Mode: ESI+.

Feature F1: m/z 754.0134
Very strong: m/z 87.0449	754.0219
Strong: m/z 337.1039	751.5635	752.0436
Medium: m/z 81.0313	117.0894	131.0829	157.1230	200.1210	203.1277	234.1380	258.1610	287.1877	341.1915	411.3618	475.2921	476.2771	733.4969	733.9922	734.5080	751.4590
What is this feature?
Fragments with one fitting formula: 157.1230 C9H17O2+, 87.0449 C4H7O2+. No formula scored well. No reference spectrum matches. RT 526 s.

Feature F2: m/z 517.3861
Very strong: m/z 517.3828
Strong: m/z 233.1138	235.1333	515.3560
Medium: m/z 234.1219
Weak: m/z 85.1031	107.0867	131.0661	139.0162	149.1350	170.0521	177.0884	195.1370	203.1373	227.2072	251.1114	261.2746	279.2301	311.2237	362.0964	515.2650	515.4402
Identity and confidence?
C30H54NaO5+; most likely C30H54O5 as [M+Na]+. No structure assigned. A better scan would help confirm this. RT 527 s.
Fragment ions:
- 517.3828 precursor
- 235.1333 C14H19O3+
- 233.1138 C12H18NaO3+
- 195.1370 C12H19O2+
- 177.0884 C9H14NaO2+

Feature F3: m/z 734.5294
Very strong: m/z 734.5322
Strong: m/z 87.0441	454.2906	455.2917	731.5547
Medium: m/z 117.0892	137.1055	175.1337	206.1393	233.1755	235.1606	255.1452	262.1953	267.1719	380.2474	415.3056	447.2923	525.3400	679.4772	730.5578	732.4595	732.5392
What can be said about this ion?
Best ion formula, uncertain: C41H72N3O8+. A better scan would help confirm this. RT 527 s.
Candidates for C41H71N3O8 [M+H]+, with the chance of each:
- CCCCCCCCOC(=O)CCC(C)C1CCC2C3C(OC(=O)CCN)CC4CC(OC(=O)CCN)CCC4(C)C3CC(OC(=O)CCN)C12C 0.30
- CCCCCCCOC(=O)CCC(C)C1CCC2C3C(OC(=O)CCCN)CC4CC(OC(=O)CCN)CCC4(C)C3CC(OC(=O)CCN)C12C 0.03
- other 0.67
Fragment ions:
- 734.5322 precursor
- 679.4772 C37H65N3O8+•
- 525.3400 C29H49O8+
- 454.2906 C23H40N3O6+
- 415.3056 C23H43O6+
- 267.1719 C17H21N3+•
- 255.1452 C13H21NO4+•
- 233.1755 C12H25O4+
- 206.1393 C9H20NO4+
- 175.1337 C9H19O3+
- 87.0441 C4H7O2+

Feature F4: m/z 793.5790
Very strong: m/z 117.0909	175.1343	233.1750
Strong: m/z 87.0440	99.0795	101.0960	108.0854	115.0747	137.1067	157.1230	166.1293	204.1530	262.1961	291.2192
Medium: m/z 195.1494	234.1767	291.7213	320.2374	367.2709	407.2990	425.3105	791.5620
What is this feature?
Fragments with one fitting formula: 137.1067 C8H13N2+, 87.0440 C4H7O2+. No formula scored well. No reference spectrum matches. RT 527 s.

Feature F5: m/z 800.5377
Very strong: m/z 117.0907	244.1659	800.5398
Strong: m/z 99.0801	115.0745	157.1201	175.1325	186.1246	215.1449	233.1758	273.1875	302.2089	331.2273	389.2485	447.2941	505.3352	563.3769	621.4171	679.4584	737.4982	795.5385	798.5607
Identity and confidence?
Best ion formula, uncertain: C43H79NO10P+. A better scan would help confirm this. RT 529 s.
Fragment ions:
- 800.5398 precursor
- 737.4982 C41H72NO8P+•
- 679.4584 C38H66NO7P+•
- 621.4171 C35H60NO6P+•
- 389.2485 C27H33O2+
- 331.2273 C21H31O3+
- 233.1758 C15H23NO+•
- 175.1325 C9H19O3+
- 117.0907 C6H13O2+
- 115.0745 C6H11O2+
- 99.0801 C6H11O+

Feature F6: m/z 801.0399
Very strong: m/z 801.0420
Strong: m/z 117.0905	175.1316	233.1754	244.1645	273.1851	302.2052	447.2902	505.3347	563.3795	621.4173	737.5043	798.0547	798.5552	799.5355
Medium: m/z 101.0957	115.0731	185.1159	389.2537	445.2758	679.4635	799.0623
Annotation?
No formula scored well. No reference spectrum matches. RT 530 s.

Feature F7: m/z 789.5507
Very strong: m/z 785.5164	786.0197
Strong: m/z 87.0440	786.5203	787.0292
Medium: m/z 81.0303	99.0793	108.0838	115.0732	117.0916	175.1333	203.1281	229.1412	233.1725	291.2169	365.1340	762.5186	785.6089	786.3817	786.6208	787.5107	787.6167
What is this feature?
Fragments with one fitting formula: 117.0916 C6H13O2+, 87.0440 C4H7O2+. No formula scored well. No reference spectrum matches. RT 531 s.

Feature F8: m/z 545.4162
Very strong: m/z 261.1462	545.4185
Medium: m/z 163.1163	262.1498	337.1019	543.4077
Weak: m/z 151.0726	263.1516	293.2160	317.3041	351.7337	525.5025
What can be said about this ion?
Best ion formula, uncertain: C34H57O5+. A better scan would help confirm this. RT 532 s.

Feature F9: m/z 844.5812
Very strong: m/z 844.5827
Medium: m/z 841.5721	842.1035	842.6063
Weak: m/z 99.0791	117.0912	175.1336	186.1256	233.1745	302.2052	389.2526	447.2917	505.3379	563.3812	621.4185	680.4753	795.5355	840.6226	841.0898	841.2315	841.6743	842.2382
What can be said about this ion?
Fragments with one fitting formula: 117.0912 C6H13O2+. No formula scored well. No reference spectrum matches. RT 533 s.

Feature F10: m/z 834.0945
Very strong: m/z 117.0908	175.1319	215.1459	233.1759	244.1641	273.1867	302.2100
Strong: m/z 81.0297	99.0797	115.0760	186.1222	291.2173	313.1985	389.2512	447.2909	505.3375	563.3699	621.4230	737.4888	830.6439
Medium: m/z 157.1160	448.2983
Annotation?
Fragments with one fitting formula: 115.0760 C6H11O2+. No formula scored well. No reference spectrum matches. RT 533 s.

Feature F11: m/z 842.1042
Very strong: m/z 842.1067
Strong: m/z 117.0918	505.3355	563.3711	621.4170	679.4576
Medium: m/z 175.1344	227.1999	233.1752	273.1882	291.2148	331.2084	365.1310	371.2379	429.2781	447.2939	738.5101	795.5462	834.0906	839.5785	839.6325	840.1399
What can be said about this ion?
Fragments with one fitting formula: 117.0918 C6H13O2+. No formula scored well. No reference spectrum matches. RT 534 s.

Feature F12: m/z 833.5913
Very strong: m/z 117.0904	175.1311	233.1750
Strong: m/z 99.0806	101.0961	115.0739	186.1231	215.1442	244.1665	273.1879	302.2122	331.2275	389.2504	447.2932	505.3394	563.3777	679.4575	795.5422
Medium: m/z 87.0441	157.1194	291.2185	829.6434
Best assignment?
Fragments with one fitting formula: 101.0961 C6H13O+, 99.0806 C6H11O+, 87.0441 C4H7O2+. No formula scored well. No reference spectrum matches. RT 534 s.

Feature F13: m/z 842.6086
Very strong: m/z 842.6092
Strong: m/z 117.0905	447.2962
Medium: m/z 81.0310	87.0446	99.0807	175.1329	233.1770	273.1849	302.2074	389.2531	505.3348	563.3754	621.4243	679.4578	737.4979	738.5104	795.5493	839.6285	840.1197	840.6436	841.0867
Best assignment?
Fragments with one fitting formula: 99.0807 C6H11O+, 87.0446 C4H7O2+. No formula scored well. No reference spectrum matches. RT 535 s.

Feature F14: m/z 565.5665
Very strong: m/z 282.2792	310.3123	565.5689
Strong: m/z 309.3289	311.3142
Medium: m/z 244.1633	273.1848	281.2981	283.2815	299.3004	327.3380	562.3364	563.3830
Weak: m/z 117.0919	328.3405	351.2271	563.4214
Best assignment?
The ion is C36H73N2O2+. A better scan would help confirm this. RT 536 s.

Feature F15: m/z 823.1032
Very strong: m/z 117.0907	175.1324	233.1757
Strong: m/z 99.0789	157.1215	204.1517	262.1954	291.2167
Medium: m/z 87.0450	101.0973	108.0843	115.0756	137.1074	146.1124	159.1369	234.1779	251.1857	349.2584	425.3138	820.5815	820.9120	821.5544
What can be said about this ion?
Fragments with one fitting formula: 137.1074 C8H13N2+, 115.0756 C6H11O2+. No formula scored well. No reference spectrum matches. RT 536 s.

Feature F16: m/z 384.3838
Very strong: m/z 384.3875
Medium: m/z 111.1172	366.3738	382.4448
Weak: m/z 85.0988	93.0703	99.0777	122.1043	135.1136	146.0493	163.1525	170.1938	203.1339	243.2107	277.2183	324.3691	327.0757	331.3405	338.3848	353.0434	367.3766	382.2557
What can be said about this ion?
Neutral losses: H2O to 366.3738. Fragments with one fitting formula: 111.1172 C8H15+, 93.0703 C7H9+. No formula scored well. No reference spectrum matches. RT 536 s.

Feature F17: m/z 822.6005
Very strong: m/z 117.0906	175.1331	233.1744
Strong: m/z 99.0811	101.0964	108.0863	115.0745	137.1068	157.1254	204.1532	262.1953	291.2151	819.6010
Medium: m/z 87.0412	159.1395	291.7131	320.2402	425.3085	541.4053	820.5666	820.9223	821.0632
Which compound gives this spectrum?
Fragments with one fitting formula: 137.1068 C8H13N2+, 101.0964 C6H13O+, 99.0811 C6H11O+. No formula scored well. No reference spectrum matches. RT 537 s.

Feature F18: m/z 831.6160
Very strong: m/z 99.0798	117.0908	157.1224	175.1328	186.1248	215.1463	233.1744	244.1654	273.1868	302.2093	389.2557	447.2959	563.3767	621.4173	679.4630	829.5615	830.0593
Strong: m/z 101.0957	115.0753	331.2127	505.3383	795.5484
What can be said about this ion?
Fragments with one fitting formula: 157.1224 C9H17O2+, 115.0753 C6H11O2+. No formula scored well. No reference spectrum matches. RT 538 s.

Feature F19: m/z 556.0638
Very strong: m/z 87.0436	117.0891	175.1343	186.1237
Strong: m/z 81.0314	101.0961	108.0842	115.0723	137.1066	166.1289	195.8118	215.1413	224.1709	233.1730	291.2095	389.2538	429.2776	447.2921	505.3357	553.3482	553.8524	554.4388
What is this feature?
Fragments with one fitting formula: 137.1066 C8H13N2+, 101.0961 C6H13O+, 87.0436 C4H7O2+. No formula scored well. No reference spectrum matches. RT 539 s.

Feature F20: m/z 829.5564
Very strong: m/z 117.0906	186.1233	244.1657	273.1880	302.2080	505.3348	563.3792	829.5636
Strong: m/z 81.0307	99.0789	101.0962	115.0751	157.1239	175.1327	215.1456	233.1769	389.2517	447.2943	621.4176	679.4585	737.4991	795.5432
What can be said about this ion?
Fragments with one fitting formula: 101.0962 C6H13O+. No formula scored well. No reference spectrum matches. RT 539 s.

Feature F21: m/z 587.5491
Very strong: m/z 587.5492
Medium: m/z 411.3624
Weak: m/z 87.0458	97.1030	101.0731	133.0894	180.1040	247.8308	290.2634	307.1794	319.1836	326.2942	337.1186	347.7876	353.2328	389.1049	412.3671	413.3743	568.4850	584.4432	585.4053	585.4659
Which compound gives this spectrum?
Best ion formula, uncertain: C36H72N2NaO2+. Another ion of the same compound would help confirm this. RT 539 s.

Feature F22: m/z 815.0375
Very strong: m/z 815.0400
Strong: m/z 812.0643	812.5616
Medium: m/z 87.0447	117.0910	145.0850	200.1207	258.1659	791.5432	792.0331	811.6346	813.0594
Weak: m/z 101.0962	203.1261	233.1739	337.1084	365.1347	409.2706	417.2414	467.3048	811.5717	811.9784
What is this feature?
Fragments with one fitting formula: 117.0910 C6H13O2+, 101.0962 C6H13O+, 87.0447 C4H7O2+. No formula scored well. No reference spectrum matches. RT 540 s.

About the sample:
Species: Homo sapiens
MS platform: maXis
Material: feces
Dataset: Danone fermentation study
Repository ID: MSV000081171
